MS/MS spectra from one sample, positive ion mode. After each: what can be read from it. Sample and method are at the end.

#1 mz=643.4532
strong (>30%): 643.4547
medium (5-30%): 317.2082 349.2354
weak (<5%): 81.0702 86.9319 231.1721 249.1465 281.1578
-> Tentative composition C37H64NaO7+. Another ion of the same compound would help confirm this. tR 5.8 min.
Peak formulas, by exact mass: 643.4547 C37H64NaO7+ (precursor) | 349.2354 C19H34NaO4+ | 317.2082 C18H30NaO3+ | 249.1465 C13H22NaO3+

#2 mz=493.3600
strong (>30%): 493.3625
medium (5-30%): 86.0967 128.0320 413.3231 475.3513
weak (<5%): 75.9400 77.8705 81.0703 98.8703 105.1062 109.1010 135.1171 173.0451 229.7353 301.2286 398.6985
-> Tentative composition C26H50N2NaO5+. tR 5.7 min.
Peak formulas, by exact mass: 493.3625 C26H50N2NaO5+ (precursor) | 475.3513 C26H48N2NaO4+ (loss of H2O) | 413.3231 C22H46NaO5+ (loss of C4H4N2) | 173.0451 C7H9O5+ | 135.1171 C10H15+ | 128.0320 C3H7NNaO3+ | 109.1010 C8H13+ | 86.0967 C5H12N+ | 81.0703 C6H9+

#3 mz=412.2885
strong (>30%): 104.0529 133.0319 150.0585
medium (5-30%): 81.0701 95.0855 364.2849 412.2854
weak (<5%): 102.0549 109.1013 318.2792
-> Tentatively the lipid FA 18:2 amide of methionine (C23H41NO3S, [M+H]+). tR 5.6 min.
Peak formulas, by exact mass: 412.2854 C23H42NO3S+ (precursor) | 364.2849 C22H38NO3+ (loss of CH4S) | 318.2792 C21H36NO+ (loss of C2H6O2S) | 150.0585 C5H12NO2S+ | 133.0319 C5H9O2S+ | 109.1013 C8H13+ | 104.0529 C4H10NS+ | 95.0855 C7H11+ | 81.0701 C6H9+

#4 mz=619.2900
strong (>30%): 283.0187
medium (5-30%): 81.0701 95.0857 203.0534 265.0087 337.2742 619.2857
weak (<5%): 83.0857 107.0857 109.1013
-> Fragments with one fitting formula: 95.0857 C7H11+, 81.0701 C6H9+. tR 4.9 min.

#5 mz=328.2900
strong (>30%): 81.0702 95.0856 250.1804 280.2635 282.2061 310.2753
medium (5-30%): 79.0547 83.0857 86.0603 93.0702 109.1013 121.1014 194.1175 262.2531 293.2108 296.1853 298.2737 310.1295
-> Fragments with one fitting formula: 121.1014 C9H13+, 109.1013 C8H13+, 95.0856 C7H11+, 93.0702 C7H9+, 86.0603 C4H8NO+, 83.0857 C6H11+, 81.0702 C6H9+, 79.0547 C6H7+. tR 4.9 min.

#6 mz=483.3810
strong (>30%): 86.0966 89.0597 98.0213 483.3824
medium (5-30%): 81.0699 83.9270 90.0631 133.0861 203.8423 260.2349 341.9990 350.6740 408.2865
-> Fragments with one fitting formula: 133.0861 C6H13O3+, 89.0597 C4H9O2+, 86.0966 C5H12N+, 81.0699 C6H9+. tR 5.6 min.

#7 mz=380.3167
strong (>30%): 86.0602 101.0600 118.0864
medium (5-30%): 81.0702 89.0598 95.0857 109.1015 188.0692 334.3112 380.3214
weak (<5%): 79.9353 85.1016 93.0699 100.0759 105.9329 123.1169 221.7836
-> Likely the lipid FA 18:2 amide of valine (C23H41NO3, [M+H]+). tR 5.6 min.
Peak formulas, by exact mass: 334.3112 C22H40NO+ (loss of CH2O2) | 123.1169 C9H15+ | 118.0864 C5H12NO2+ | 109.1015 C8H13+ | 101.0600 C5H9O2+ | 100.0759 C5H10NO+ | 95.0857 C7H11+ | 93.0699 C7H9+ | 86.0602 C4H8NO+ | 81.0702 C6H9+

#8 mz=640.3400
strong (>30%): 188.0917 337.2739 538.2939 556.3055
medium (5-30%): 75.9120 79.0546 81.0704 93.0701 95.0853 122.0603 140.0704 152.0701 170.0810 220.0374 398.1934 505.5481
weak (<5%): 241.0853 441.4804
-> Fragments with one fitting formula: 122.0603 C7H8NO+, 95.0853 C7H11+, 93.0701 C7H9+, 81.0704 C6H9+, 79.0546 C6H7+. tR 5.0 min.

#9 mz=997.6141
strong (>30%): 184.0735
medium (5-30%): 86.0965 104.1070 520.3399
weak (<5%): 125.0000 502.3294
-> Fragments with one fitting formula: 104.1070 C5H14NO+, 86.0965 C5H12N+. tR 5.0 min.

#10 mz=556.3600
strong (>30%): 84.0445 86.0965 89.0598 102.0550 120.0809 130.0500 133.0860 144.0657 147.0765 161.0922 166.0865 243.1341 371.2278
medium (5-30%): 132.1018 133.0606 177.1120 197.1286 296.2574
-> Fragments with one fitting formula: 161.0922 C6H13N2O3+, 147.0765 C5H11N2O3+, 144.0657 C6H10NO3+, 130.0500 C5H8NO3+, 120.0809 C8H10N+, 102.0550 C4H8NO2+, 89.0598 C4H9O2+, 86.0965 C5H12N+, 84.0445 C4H6NO+. Formula candidates: C28H50N3O8+ (97% of fragment height). tR 5.4 min.

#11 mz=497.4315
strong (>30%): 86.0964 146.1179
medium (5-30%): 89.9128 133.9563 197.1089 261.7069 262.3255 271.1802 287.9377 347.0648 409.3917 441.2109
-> Ion C29H57N2O4+, likely [M+H]+ of C29H56N2O4; structure open. Class: Carboxylic acids and derivatives. This scan alone may not settle the call. tR 5.9 min.
Peak formulas, by exact mass: 146.1179 C7H16NO2+ | 86.0964 C5H12N+

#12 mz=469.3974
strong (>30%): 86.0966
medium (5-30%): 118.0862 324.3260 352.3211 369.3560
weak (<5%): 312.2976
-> Fragments with one fitting formula: 118.0862 C5H12NO2+, 86.0966 C5H12N+. tR 5.7 min.

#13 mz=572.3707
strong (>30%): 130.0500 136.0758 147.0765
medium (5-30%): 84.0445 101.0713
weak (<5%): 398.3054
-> Ion C32H50N3O6+, likely [M+H]+ of C32H49N3O6; structure open. Class: Carboxylic acids and derivatives. tR 5.2 min.
Peak formulas, by exact mass: 398.3054 C26H40NO2+ | 147.0765 C5H11N2O3+ | 136.0758 C8H10NO+ | 130.0500 C5H8NO3+ | 101.0713 C4H9N2O+ | 84.0445 C4H6NO+
Chance of each structure for C32H49N3O6 [M+H]+: CCCCCC=CCC=CCCCCCCCC(=O)NC(Cc1ccc(O)cc1)C(=O)NC(CCC(N)=O)C(=O)O (in silico): 0.07 | CCCCCC=CCC=CCCCCCCCC(=O)NC(CCC(N)=O)C(=O)NC(Cc1ccc(O)cc1)C(=O)O (in silico): 0.06 | not listed: 0.87

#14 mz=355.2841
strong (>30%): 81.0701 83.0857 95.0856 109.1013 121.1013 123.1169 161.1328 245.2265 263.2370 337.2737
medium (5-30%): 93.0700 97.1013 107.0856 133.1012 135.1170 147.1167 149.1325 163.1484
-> Ion C21H39O4+, likely [M+H]+ of C21H38O4; structure open. tR 5.0 min.
Peak formulas, by exact mass: 337.2737 C21H37O3+ (loss of H2O) | 263.2370 C18H31O+ (loss of C3H8O3) | 245.2265 C18H29+ | 163.1484 C12H19+ | 161.1328 C12H17+ | 149.1325 C11H17+ | 147.1167 C11H15+ | 135.1170 C10H15+ | 133.1012 C10H13+ | 123.1169 C9H15+ | 121.1013 C9H13+ | 109.1013 C8H13+ | 107.0856 C8H11+ | 97.1013 C7H13+ | 95.0856 C7H11+ | 93.0700 C7H9+ | 83.0857 C6H11+ | 81.0701 C6H9+

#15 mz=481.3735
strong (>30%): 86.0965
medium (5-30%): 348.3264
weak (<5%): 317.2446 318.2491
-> Fragments with one fitting formula: 86.0965 C5H12N+. Formula candidates: C26H49N4O4+ (81% of fragment height). tR 5.5 min.

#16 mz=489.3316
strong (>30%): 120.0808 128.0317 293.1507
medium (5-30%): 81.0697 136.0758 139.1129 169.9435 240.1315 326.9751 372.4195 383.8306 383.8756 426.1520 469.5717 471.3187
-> Fragments with one fitting formula: 136.0758 C8H10NO+, 120.0808 C8H10N+, 81.0697 C6H9+. tR 5.4 min.

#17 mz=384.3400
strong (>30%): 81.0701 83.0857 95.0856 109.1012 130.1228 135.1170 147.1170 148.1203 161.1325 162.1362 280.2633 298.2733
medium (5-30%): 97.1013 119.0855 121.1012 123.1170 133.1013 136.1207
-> Fragments with one fitting formula: 161.1325 C12H17+, 147.1170 C11H15+, 135.1170 C10H15+, 133.1013 C10H13+, 130.1228 C7H16NO+, 123.1170 C9H15+, 121.1012 C9H13+, 119.0855 C9H11+, 109.1012 C8H13+, 97.1013 C7H13+, 95.0856 C7H11+, 83.0857 C6H11+, 81.0701 C6H9+. tR 5.3 min.

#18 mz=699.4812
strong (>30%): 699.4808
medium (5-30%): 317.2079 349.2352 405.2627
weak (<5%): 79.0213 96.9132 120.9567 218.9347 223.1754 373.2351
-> Tentative composition C40H68NaO8+. tR 5.9 min.
Peak formulas, by exact mass: 699.4808 C40H68NaO8+ (precursor) | 373.2351 C21H34NaO4+ | 349.2352 C19H34NaO4+ | 317.2079 C18H30NaO3+

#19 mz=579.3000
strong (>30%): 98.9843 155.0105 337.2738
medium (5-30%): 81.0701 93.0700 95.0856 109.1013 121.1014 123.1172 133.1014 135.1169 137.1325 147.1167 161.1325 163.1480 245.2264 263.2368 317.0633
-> Formula candidates: C31H49O6P2+ (100% of fragment height). Under C31H49O6P2+: fragments: 337.2738 C21H37O3+, 263.2368 C18H31O+, 245.2264 C18H29+, 163.1480 C12H19+, 161.1325 C12H17+, 147.1167 C11H15+, 137.1325 C10H17+, 135.1169 C10H15+, 133.1014 C10H13+, 123.1172 C9H15+, 121.1014 C9H13+, 109.1013 C8H13+, 95.0856 C7H11+, 93.0700 C7H9+, 81.0701 C6H9+. tR 5.0 min.

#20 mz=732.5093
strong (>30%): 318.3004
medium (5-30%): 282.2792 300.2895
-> Formula candidates: C35H74NO14+ (100% of fragment height). tR 4.9 min.

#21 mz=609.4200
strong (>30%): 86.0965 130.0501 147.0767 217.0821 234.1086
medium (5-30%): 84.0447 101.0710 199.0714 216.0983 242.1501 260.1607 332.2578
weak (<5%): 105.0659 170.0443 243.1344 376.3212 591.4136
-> Ion C32H57N4O7+, likely [M+H]+ of C32H56N4O7; structure open. tR 5.3 min.
Peak formulas, by exact mass: 591.4136 C32H55N4O6+ (loss of H2O) | 332.2578 C21H34NO2+ | 260.1607 C11H22N3O4+ | 243.1344 C11H19N2O4+ | 242.1501 C11H20N3O3+ | 234.1086 C8H16N3O5+ | 217.0821 C8H13N2O5+ | 216.0983 C8H14N3O4+ | 199.0714 C8H11N2O4+ | 170.0443 C7H8NO4+ | 147.0767 C5H11N2O3+ | 130.0501 C5H8NO3+ | 101.0710 C4H9N2O+ | 86.0965 C5H12N+ | 84.0447 C4H6NO+

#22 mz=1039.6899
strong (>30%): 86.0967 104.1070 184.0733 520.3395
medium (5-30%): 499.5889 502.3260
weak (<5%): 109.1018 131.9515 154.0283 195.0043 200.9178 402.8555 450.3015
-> Fragments with one fitting formula: 104.1070 C5H14NO+, 86.0967 C5H12N+. tR 5.1 min.

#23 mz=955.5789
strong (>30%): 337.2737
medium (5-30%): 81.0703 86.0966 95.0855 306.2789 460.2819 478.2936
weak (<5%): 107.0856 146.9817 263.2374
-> Tentative composition C46H89N2O14P2+. Class: Glycerophospholipids. tR 5.0 min.
Peak formulas, by exact mass: 460.2819 C23H43NO6P+ | 337.2737 C21H37O3+ | 306.2789 C20H36NO+ | 95.0855 C7H11+ | 86.0966 C5H12N+ | 81.0703 C6H9+

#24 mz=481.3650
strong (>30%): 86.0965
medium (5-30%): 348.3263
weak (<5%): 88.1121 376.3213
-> Tentative composition C27H49N2O5+. Another ion of the same compound would help confirm this. tR 5.5 min.
Peak formulas, by exact mass: 376.3213 C24H42NO2+ | 348.3263 C23H42NO+ | 86.0965 C5H12N+

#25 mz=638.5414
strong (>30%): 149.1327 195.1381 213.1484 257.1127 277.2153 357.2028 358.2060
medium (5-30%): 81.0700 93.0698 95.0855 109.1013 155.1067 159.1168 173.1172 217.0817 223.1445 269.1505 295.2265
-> Fragments with one fitting formula: 159.1168 C12H15+, 149.1327 C11H17+, 109.1013 C8H13+, 95.0855 C7H11+, 93.0698 C7H9+, 81.0700 C6H9+. tR 6.0 min.

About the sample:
Species: Zea mays, Bacillus subtilis
MS platform: Q-Exactive
Preparation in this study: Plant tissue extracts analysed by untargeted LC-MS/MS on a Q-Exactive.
Material: seed
Time: time point T4
Dataset: Corn Time Laps II
Accession: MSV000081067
